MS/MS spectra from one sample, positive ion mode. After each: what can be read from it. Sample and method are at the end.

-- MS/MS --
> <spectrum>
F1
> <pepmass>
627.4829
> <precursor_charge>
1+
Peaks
81.0700   792 (C6H9+), 93.0699   417 (C7H9+), 95.0855   1000 (C7H11+), 105.0699   506 (C8H9+), 107.0855   422 (C8H11+), 109.1012   567 (C8H13+), 119.0855   381 (C9H11+), 121.1012   885 (C9H13+), 123.1167   314 (C9H15+), 131.0855   350 (C10H11+)
133.1012   490, 135.1167   716 (C10H15+), 145.1013   438, 147.1168   365 (C11H15+), 149.1327   498 (C11H17+), 369.3519   414, 519.4203   447, 537.4293   329 (C36H57O3+ loss of H10O5)
Interpretation: C36H67O8+; most likely C36H66O8 as [M+H]+. No structure assigned. (p = 0.84). Retention time: 8.6 min.

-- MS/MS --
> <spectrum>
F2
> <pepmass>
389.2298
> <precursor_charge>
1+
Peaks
81.0705   11 (C6H9+), 105.0698   11 (C8H9+), 107.0856   11 (C8H11+), 109.1012   10 (C8H13+), 119.0858   15 (C9H11+), 121.1012   14 (C9H13+), 123.0807   10 (C8H11O+), 133.1017   14, 183.1164   13 (C14H15+), 273.1455   93 (C15H22NaO3+ loss of C6H12O2)
311.1649   11, 339.1954   40, 343.1918   14, 353.1763   11, 357.2044   117 (C20H30NaO4+ loss of CH4O), 371.1842   25, 371.2224   128, 389.2322   1000 (C21H34NaO5+ (precursor))
Interpretation: C21H34NaO5+; most likely C21H34O5 as [M+Na]+. No structure assigned. (p = 0.86). Retention time: 8.6 min.

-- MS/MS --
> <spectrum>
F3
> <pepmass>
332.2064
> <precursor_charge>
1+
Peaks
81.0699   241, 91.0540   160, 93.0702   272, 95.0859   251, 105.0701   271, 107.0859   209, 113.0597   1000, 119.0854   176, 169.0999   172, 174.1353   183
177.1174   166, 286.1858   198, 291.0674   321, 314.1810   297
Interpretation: Low-mass fragments fit 119.0854 C9H11+, 113.0597 C6H9O2+, 107.0859 C8H11+, 105.0701 C8H9+, 95.0859 C7H11+, 93.0702 C7H9+, 91.0540 C7H7+, 81.0699 C6H9+. Formula: undetermined. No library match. Retention time: 8.6 min.

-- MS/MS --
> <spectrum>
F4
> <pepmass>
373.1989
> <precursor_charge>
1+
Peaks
81.0700   24 (C6H9+), 91.0541   18 (C7H7+), 93.0701   17 (C7H9+), 95.0861   18 (C7H11+), 105.0699   26 (C8H9+), 119.0856   17 (C9H11+), 133.1017   22, 157.1010   16 (C12H13+), 159.1168   15 (C12H15+), 173.0960   19 (C12H13O+)
177.0891   22 (C9H14NaO2+ loss of C11H16O3), 189.0910   18 (C12H13O2+ loss of C8H17NaO3), 219.0984   17 (C11H16NaO3+ loss of C9H14O2), 249.1087   76 (C12H18NaO4+ loss of C8H12O), 327.1961   17, 329.2084   135 (C19H30NaO3+ loss of CO2), 355.1911   82, 373.1996   1000 (C20H30NaO5+ (precursor))
Interpretation: Tentative composition C20H30NaO5+. (p = 0.85). Retention time: 8.7 min.

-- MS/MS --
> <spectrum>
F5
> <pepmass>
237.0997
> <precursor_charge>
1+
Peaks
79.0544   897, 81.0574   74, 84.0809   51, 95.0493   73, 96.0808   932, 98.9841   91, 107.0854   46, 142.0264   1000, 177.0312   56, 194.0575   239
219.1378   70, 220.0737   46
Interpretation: Mass differences fit C2H8NO4P to 96.0808. Low-mass fragments fit 96.0808 C6H10N+, 95.0493 C6H7O+, 84.0809 C5H10N+, 79.0544 C6H7+. Formula: undetermined. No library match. Retention time: 8.7 min.

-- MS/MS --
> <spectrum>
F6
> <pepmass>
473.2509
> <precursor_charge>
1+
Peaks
98.9842   76 (H4O4P+), 117.0546   1000 (C5H9O3+), 155.0104   126 (C3H8O5P+), 173.0211   44 (C3H10O6P+), 197.0210   41 (C5H10O6P+), 253.0472   66 (C8H14O7P+), 283.2265   56 (C17H31O3+ loss of C3H11O7P), 301.2368   243 (C17H33O4+ loss of C3H9O6P)
Interpretation: Tentatively the lipid LPG 14:0;O (C20H41O10P, [M+H]+). (p = 0.66). Retention time: 8.8 min.

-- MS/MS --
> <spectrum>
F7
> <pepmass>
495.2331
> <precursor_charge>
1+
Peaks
117.0546   587 (C5H9O3+), 139.0365   74 (C5H8NaO3+), 176.9924   107 (C3H7NaO5P+), 195.0029   1000 (C3H9NaO6P+), 283.2264   119 (C17H31O3+), 301.2369   57 (C17H33O4+ loss of C3H8NaO6P), 305.2084   48, 323.2192   54 (C17H32NaO4+ loss of C3H9O6P), 341.2302   67 (C17H34NaO5+ loss of C3H7O5P), 495.2328   556 (C20H41NaO10P+ (precursor))
Interpretation: Tentatively the lipid LPG 14:0;O (C20H41O10P, [M+Na]+). (p = 0.76). Retention time: 8.8 min.

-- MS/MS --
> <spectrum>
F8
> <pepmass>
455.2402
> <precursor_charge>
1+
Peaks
98.9842   183 (H4O4P+), 117.0547   686 (C5H9O3+), 136.9999   41 (C3H6O4P+), 155.0105   1000 (C3H8O5P+), 197.0211   244 (C5H10O6P+), 253.0472   284 (C8H14O7P+), 283.2267   219 (C17H31O3+ loss of C3H9O6P)
Interpretation: Probably LPG 14:1, C20H39O9P, as [M+H]+. (p = 0.83). Retention time: 8.8 min.

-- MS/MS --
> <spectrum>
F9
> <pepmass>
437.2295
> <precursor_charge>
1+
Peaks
81.0702   51 (C6H9+), 83.0857   105 (C6H11+), 95.0856   48 (C7H11+), 97.1012   73 (C7H13+), 98.9841   84 (H4O4P+), 107.0854   55 (C8H11+), 109.1011   55 (C8H13+), 117.0547   138 (C5H9O3+), 121.1014   53 (C9H13+), 135.1170   51 (C10H15+)
137.0002   105 (C3H6O4P+), 155.0105   320 (C3H8O5P+), 209.1902   138 (C14H25O+), 253.0467   156 (C8H14O7P+ loss of C12H24O), 283.2263   1000 (C17H31O3+ loss of C3H7O5P), 419.2161   54, 437.2280   69 (C20H38O8P+ (precursor))
Interpretation: Tentative composition C20H38O8P+. (p = 0.55). Retention time: 8.8 min.

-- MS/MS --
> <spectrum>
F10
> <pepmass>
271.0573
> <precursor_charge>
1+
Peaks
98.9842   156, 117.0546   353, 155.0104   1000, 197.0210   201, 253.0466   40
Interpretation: Tentative formulas, best first: C8H16O8P+ (66% of fragment height); C13H12NaO5+ (66% of fragment height). If right, neutral C8H15O8P, [M+H]+. Assuming C8H16O8P+: fragment formulas: 253.0466 C8H14O7P+, 197.0210 C5H10O6P+, 155.0104 C3H8O5P+, 117.0546 C5H9O3+, 98.9842 H4O4P+. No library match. Retention time: 8.8 min.

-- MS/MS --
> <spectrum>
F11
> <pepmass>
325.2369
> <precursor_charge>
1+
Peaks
79.0545   367 (C6H7+), 81.0701   980 (C6H9+), 93.0700   583 (C7H9+), 95.0855   1000 (C7H11+), 107.0856   596 (C8H11+), 109.1013   736 (C8H13+), 119.0854   332 (C9H11+), 121.1012   984 (C9H13+), 123.1169   292 (C9H15+), 131.0856   375 (C10H11+ loss of C9H22O4)
133.1012   485, 135.1169   839 (C10H15+ loss of C9H18O4), 145.1012   564, 149.1327   373 (C11H17+ loss of C8H16O4), 159.1168   398 (C12H15+ loss of C7H18O4), 173.1328   283 (C13H17+ loss of C6H16O4), 215.1798   968 (C16H23+ loss of C3H10O4), 233.1900   964 (C16H25O+ loss of C3H8O3)
Interpretation: Probably MG 16:3, C19H32O4, as [M+H]+. (p = 0.87). Retention time: 8.9 min.

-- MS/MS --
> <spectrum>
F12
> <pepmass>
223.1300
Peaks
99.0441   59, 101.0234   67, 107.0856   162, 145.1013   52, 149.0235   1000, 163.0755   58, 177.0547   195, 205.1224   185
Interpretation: Low-mass fragments fit 101.0234 C4H5O3+, 99.0441 C5H7O2+. Formula: undetermined. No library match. Retention time: 8.9 min.

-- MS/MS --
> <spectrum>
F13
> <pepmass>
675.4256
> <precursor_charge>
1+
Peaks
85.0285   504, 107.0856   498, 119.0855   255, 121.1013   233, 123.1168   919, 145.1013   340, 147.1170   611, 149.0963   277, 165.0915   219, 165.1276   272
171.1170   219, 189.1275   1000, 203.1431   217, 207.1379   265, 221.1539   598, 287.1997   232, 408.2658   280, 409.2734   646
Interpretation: Tentative formulas, best first: C42H59O7+ (100% of fragment height). If right, neutral C42H58O7, [M+H]+. Assuming C42H59O7+: peaks explained: 409.2734 C27H37O3+, 287.1997 C19H27O2+, 221.1539 C14H21O2+, 207.1379 C13H19O2+, 203.1431 C14H19O+, 189.1275 C13H17O+, 171.1170 C13H15+, 165.1276 C11H17O+, 165.0915 C10H13O2+, 149.0963 C10H13O+, 147.1170 C11H15+, 123.1168 C9H15+, 121.1013 C9H13+, 119.0855 C9H11+, 107.0856 C8H11+, 85.0285 C4H5O2+. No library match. Retention time: 9.0 min.

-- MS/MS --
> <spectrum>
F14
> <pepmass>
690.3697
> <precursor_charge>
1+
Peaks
85.0285   351 (C4H5O2+), 91.0391   301 (C3H7O3+), 91.0543   292 (C7H7+), 105.0696   349 (C8H9+), 119.0855   383 (C9H11+), 121.1011   309 (C9H13+), 131.0852   378 (C10H11+), 133.1009   384, 145.1012   393, 159.1168   336 (C12H15+)
161.1327   295 (C12H17+), 169.1014   272 (C13H13+), 173.1322   429 (C13H17+), 213.1653   328, 215.1796   1000 (C16H23+), 229.1942   335 (C17H25+), 239.1792   629 (C18H23+), 257.1902   616 (C18H25O+)
Interpretation: Tentative composition C33H56NO14+. Retention time: 9.1 min.

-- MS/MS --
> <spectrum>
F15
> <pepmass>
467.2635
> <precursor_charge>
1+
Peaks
79.0543   457 (C6H7+), 81.0699   308 (C6H9+), 85.0284   642 (C4H5O2+), 91.0389   416 (C3H7O3+), 91.0541   1000 (C7H7+), 93.0698   462 (C7H9+), 95.0854   219 (C7H11+), 97.0283   591 (C5H5O2+), 105.0698   622 (C8H9+), 107.0854   251 (C8H11+)
119.0854   274 (C9H11+), 121.1010   285 (C9H13+), 127.0388   296 (C6H7O3+), 131.0854   308 (C10H11+), 133.1010   515, 145.1010   211, 147.1166   223 (C11H15+), 305.2102   391 (C19H29O3+ loss of C6H10O5)
Interpretation: Probably MGMG 16:4, C25H40O9, as [M+H-H2O]+. (p = 0.78). Retention time: 9.1 min.

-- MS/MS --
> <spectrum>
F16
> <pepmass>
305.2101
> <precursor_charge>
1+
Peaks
79.0544   367 (C6H7+), 81.0700   256 (C6H9+), 91.0542   514 (C7H7+), 93.0699   384 (C7H9+), 95.0855   201 (C7H11+), 105.0699   664 (C8H9+), 107.0855   229 (C8H11+ loss of C11H18O3), 119.0855   234 (C9H11+ loss of C10H18O3), 121.1011   272 (C9H13+ loss of C10H16O3), 129.0546   191 (C6H9O3+ loss of C13H20)
131.0855   290 (C10H11+ loss of C9H18O3), 133.1011   321, 135.1167   168 (C10H15+ loss of C9H14O3), 145.1012   212, 147.1168   405 (C11H15+ loss of C8H14O3), 171.1167   197 (C13H15+ loss of C6H14O3), 213.1637   509 (C16H21+ loss of C3H8O3), 305.2102   1000 (C19H29O3+ (precursor))
Interpretation: Tentatively the lipid MG 16:4 (C19H30O4, [M+H-H2O]+). (p = 0.64). Retention time: 9.1 min.

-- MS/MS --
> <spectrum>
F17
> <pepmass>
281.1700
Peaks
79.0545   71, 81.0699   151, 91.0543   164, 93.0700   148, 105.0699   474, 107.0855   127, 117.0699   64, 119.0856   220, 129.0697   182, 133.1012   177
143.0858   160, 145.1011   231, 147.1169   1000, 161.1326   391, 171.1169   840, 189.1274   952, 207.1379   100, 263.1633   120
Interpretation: Low-mass fragments fit 161.1326 C12H17+, 147.1169 C11H15+, 119.0856 C9H11+, 117.0699 C9H9+, 107.0855 C8H11+, 105.0699 C8H9+, 93.0700 C7H9+, 91.0543 C7H7+, 81.0699 C6H9+, 79.0545 C6H7+. Formula: undetermined. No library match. Retention time: 9.2 min.

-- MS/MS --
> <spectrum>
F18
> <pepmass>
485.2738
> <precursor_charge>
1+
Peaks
79.0544   390 (C6H7+), 81.0700   397 (C6H9+), 91.0542   650 (C7H7+), 93.0699   463 (C7H9+), 95.0855   338 (C7H11+), 105.0699   586 (C8H9+), 107.0856   427 (C8H11+), 119.0855   553 (C9H11+), 121.1012   721 (C9H13+), 131.0856   619 (C10H11+)
133.1012   1000, 135.1169   451 (C10H15+), 145.1012   513, 147.1168   910 (C11H15+), 157.1012   289 (C12H13+), 171.1169   589 (C13H15+), 213.1638   895 (C16H21+), 231.1745   512 (C16H23O+)
Interpretation: Tentatively the lipid MGMG 16:4 (C25H40O9, [M+H]+). (p = 0.60). Retention time: 9.2 min.

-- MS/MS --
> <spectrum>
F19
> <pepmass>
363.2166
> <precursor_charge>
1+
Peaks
81.0701   110 (C6H9+), 93.0702   99 (C7H9+), 105.0700   118 (C8H9+), 107.0856   108 (C8H11+), 119.0855   122 (C9H11+), 126.0218   140, 129.0546   400 (C6H9O3+), 147.0806   90 (C10H11O+), 157.1012   92 (C12H13+), 159.1168   140 (C12H15+)
161.0961   121 (C11H13O+), 187.1124   96 (C13H15O+ loss of C8H16O4), 203.1426   107 (C14H19O+ loss of C7H12O4), 215.1074   94 (C14H15O2+ loss of C7H16O3), 271.1687   100 (C18H23O2+ loss of C3H8O3), 331.1887   189, 345.2061   149 (C21H29O4+ loss of H2O), 363.2164   1000 (C21H31O5+ (precursor))
Interpretation: C21H31O5+; most likely C21H30O5 as [M+H]+. No structure assigned. (p = 0.81). Retention time: 9.2 min.

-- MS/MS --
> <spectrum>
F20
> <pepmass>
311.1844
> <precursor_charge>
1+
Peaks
111.0440   43 (C6H7O2+), 153.0546   92 (C8H9O3+ loss of C9H18O2), 181.0494   49 (C9H9O4+ loss of C8H18O), 191.1065   52 (C12H15O2+ loss of C5H12O3), 209.1171   1000 (C12H17O3+ loss of C5H10O2), 237.1120   727 (C13H17O4+ loss of C4H10O), 255.1224   135 (C13H19O5+ loss of C4H8), 293.1741   59 (C17H25O4+ loss of H2O), 311.1852   45 (C17H27O5+ (precursor))
Interpretation: C17H27O5+; most likely C17H26O5 as [M+H]+. No structure assigned. (p = 0.83). Retention time: 9.2 min.

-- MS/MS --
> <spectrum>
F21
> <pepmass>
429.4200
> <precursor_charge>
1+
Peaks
81.0700   273 (C6H9+), 84.0809   47 (C5H10N+), 93.0699   58 (C7H9+), 95.0855   182 (C7H11+), 107.0856   81 (C8H11+), 109.1012   171 (C8H13+), 121.1011   89 (C9H13+), 123.1168   83 (C9H15+), 135.1168   109 (C10H15+), 137.1325   68 (C10H17+)
138.1278   144 (C9H16N+), 140.1433   148 (C9H18N+), 149.1326   146 (C11H17+), 154.1590   59 (C10H20N+), 205.1951   41 (C15H25+), 208.2061   327 (C14H26N+), 276.2682   1000 (C19H34N+ loss of C10H19N), 429.4205   593 (C29H53N2+ (precursor))
Interpretation: Tentatively CC(C)=CCNCCCCN(CC=C(C)C)CC1C(C)=CCC2C(C)(C)CCCC12C or a related isomer (C29H52N2, [M+H]+). (p = 0.51). Retention time: 9.3 min.
Structure candidates for C29H52N2 [M+H]+, most likely first: CC(C)=CCNCCCCN(CC=C(C)C)CC1C(C)=CCC2C(C)(C)CCCC12C: 0.19; CC(C)=CCCC(C)=CCCC(C)=CCNCCCCNCC=C(C)CCC=C(C)C (in silico): 0.10; not listed: 0.71

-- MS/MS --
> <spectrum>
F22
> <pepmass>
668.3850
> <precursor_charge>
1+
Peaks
81.0701   334 (C6H9+), 85.0285   188 (C4H5O2+), 91.0391   188 (C3H7O3+), 95.0856   417 (C7H11+), 109.1013   240 (C8H13+), 121.1013   184 (C9H13+), 123.1169   162 (C9H15+), 133.1013   175, 135.1169   245 (C10H15+), 137.1325   214 (C10H17+)
145.0496   147 (C6H9O4+), 147.1170   131 (C11H15+), 161.1326   168 (C12H17+), 163.0603   158 (C6H11O5+), 217.1954   936 (C16H25+), 235.2058   1000 (C16H27O+), 309.2419   772 (C19H33O3+), 327.2527   154 (C19H35O4+)
Interpretation: Tentative composition C31H58NO14+. Retention time: 9.3 min.

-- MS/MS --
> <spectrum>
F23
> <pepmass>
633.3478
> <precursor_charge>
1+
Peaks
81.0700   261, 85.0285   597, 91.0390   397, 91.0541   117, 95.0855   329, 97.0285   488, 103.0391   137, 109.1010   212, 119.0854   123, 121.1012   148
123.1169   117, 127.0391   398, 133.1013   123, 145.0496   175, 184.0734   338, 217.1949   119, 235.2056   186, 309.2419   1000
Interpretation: Mass differences fit C12H20O10 to 309.2419. Tentative formulas, best first: C31H53O13+ (100% of fragment height). Assuming C31H53O13+: fragment formulas: 309.2419 C19H33O3+, 235.2056 C16H27O+, 217.1949 C16H25+, 145.0496 C6H9O4+, 127.0391 C6H7O3+, 123.1169 C9H15+, 121.1012 C9H13+, 119.0854 C9H11+, 109.1010 C8H13+, 103.0391 C4H7O3+, 97.0285 C5H5O2+, 95.0855 C7H11+, 91.0541 C7H7+, 91.0390 C3H7O3+, 85.0285 C4H5O2+, 81.0700 C6H9+. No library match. Retention time: 9.3 min.

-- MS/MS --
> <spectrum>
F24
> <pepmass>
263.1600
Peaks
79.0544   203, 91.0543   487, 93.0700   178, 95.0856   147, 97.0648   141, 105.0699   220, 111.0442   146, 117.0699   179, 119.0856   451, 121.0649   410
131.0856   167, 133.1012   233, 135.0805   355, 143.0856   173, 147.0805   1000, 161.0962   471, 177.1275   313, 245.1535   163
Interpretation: Low-mass fragments fit 111.0442 C6H7O2+, 97.0648 C6H9O+, 95.0856 C7H11+, 93.0700 C7H9+, 79.0544 C6H7+. Tentative formulas, best first: C11H23N2O5+ (80% of fragment height). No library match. Retention time: 9.3 min.

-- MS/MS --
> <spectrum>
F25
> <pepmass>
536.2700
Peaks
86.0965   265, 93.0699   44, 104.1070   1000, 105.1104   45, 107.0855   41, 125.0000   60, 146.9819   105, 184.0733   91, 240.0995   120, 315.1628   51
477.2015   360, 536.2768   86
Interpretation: Low-mass fragments fit 104.1070 C5H14NO+, 86.0965 C5H12N+. Formula: undetermined. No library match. Retention time: 9.4 min.

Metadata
Source given for the study: environmental samples
Mass spectrometer: Q Exactive
Preparation in this study: Seawater extracted by PPL solid-phase extraction, eluted with 100% methanol; reverse-phase C18 LC-MS/MS on a Q Exactive in positive electrospray mode.
Sample metadata: extract: PPL solid-phase extraction, methanol elution; latitude and longitude as deposited: 34.85 N, 121.58 W; method: C18 reverse phase, positive ESI, Q Exactive; material: seawater dissolved organic matter
Data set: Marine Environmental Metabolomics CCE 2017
